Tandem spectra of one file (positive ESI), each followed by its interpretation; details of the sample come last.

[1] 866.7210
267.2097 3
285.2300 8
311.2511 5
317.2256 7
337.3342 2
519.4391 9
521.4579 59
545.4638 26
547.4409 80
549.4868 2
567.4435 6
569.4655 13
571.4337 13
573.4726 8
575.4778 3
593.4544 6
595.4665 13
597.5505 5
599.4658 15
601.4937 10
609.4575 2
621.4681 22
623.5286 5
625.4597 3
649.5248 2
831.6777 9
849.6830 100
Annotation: Tentative composition C55H96NO6+. Retention 26.1 min.

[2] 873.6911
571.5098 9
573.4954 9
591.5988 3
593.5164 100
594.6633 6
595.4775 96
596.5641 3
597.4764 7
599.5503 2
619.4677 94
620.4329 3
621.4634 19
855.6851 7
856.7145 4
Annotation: Ion C55H94NaO6+, likely [M+Na]+ of C55H94O6; structure open. Class: Glycerolipids. A better scan would help confirm this. Confidence 0.91. Retention 26.2 min.
Peaks:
- m/z 571.5098 C38H67O3+
- m/z 593.5164 C37H69O5+
- m/z 619.4677 C39H64NaO4+
- m/z 855.6851 C55H92NaO5+ (H2O lost)

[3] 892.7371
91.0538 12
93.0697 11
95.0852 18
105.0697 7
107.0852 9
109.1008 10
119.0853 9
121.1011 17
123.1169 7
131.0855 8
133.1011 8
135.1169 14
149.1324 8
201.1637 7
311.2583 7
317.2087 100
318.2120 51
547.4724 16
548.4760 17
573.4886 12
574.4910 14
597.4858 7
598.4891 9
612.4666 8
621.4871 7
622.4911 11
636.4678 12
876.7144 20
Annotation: Tentative composition C57H98NO6+. A better scan would help confirm this. Retention 26.1 min.

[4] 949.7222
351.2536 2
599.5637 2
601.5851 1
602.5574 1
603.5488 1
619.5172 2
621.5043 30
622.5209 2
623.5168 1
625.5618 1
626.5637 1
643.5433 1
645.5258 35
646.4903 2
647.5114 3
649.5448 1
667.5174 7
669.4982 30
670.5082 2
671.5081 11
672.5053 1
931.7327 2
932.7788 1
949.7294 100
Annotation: Tentative composition C61H98NaO6+. Retention 26.4 min.
Peaks:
- m/z 351.2536 C21H35O4+
- m/z 645.5258 C44H69O3+
- m/z 949.7294 C61H98NaO6+ precursor

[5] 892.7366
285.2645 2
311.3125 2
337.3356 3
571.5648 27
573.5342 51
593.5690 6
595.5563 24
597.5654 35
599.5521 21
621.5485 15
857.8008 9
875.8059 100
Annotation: Tentative composition C57H98NO6+. A better scan would help confirm this. Retention 26.0 min.

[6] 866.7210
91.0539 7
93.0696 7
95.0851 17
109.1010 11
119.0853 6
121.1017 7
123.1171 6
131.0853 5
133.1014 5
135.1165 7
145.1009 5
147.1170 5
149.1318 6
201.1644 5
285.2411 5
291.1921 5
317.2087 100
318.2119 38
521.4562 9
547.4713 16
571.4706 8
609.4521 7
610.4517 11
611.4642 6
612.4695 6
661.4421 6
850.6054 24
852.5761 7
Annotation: Ion formula C55H96NO6+; adduct and structure open. Retention 26.0 min.

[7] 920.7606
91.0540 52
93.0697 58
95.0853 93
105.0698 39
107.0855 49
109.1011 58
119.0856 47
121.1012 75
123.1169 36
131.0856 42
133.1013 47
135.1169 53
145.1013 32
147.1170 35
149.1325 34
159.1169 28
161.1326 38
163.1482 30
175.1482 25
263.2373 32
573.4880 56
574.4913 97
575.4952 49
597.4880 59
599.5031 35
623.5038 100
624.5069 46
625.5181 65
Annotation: Tentative composition C59H100NO6+. Retention 26.3 min.

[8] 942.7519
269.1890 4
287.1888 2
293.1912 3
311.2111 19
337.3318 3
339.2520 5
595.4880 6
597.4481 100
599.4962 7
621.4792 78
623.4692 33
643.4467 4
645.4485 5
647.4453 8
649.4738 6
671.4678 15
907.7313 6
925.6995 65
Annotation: Tentative composition C61H100NO6+. A better scan would help confirm this. Retention 26.1 min.

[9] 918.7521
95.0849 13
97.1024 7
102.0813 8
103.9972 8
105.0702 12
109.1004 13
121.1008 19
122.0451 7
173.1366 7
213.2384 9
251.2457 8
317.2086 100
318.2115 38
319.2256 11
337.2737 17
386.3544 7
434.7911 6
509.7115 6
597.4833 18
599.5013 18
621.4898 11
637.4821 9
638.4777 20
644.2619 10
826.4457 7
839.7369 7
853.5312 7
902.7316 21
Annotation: Tentative composition C59H100NO6+. Retention 26.1 min.

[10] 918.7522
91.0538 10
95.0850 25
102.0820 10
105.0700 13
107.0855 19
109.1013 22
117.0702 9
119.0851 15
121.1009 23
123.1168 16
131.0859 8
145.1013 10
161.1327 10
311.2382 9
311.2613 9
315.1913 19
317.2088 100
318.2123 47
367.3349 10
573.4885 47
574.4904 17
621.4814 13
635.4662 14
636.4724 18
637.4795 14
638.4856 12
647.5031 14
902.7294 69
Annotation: Ion formula C59H100NO6+; adduct and structure open. Retention 26.2 min.

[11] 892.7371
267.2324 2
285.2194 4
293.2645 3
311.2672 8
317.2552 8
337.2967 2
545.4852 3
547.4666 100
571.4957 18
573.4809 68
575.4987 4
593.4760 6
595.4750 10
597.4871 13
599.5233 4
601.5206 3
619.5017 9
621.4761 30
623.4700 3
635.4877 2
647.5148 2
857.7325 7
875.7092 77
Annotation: Ion formula C57H98NO6+; adduct and structure open. Retention 26.1 min.

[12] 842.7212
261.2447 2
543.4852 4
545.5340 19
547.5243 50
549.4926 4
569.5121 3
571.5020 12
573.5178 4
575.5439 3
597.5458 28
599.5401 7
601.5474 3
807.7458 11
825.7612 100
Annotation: Tentative composition C53H96NO6+. Some main peaks are unassigned, so the spectrum may be mixed. Retention 26.2 min.

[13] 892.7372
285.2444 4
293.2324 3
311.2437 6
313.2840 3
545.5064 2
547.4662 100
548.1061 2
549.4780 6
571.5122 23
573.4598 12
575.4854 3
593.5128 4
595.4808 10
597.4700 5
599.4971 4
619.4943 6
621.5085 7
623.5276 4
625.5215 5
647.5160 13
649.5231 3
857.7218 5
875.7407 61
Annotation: Ion formula C57H98NO6+; adduct and structure open. Retention 26.3 min.

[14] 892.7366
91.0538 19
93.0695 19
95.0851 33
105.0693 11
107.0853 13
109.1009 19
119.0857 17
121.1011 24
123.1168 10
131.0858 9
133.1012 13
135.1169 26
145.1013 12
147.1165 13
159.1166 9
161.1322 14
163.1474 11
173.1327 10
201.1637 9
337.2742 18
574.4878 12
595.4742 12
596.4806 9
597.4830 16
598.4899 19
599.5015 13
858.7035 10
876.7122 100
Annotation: Ion formula C57H98NO6+; adduct and structure open. Class: Glycerolipids. Confidence 0.98. Retention 26.0 min.
Peaks:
- m/z 91.0538 C7H7+
- m/z 93.0695 C7H9+
- m/z 95.0851 C7H11+
- m/z 105.0693 C8H9+
- m/z 107.0853 C8H11+
- m/z 109.1009 C8H13+
- m/z 119.0857 C9H11+
- m/z 121.1011 C9H13+
- m/z 123.1168 C9H15+
- m/z 131.0858 C10H11+
- m/z 133.1012 C10H13+
- m/z 135.1169 C10H15+
- m/z 145.1013 C11H13+
- m/z 147.1165 C11H15+
- m/z 159.1166 C12H15+
- m/z 161.1322 C12H17+
- m/z 163.1474 C12H19+
- m/z 173.1327 C13H17+
- m/z 201.1637 C15H21+
- m/z 337.2742 C21H37O3+
- m/z 595.4742 C39H63O4+
- m/z 599.5015 C39H67O4+

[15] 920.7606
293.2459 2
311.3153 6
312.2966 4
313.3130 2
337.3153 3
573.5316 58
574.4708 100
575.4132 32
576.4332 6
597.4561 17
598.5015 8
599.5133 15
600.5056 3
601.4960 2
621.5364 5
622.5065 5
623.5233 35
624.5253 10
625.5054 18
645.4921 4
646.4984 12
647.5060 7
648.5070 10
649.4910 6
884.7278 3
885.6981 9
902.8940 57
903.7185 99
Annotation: Tentative composition C59H100NO6+. What was isolated is the M+2 isotope of that ion. Retention 26.3 min.

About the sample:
Organism: Homo sapiens
Extract: modified Folch chloroform/methanol
Material: plasma
Method: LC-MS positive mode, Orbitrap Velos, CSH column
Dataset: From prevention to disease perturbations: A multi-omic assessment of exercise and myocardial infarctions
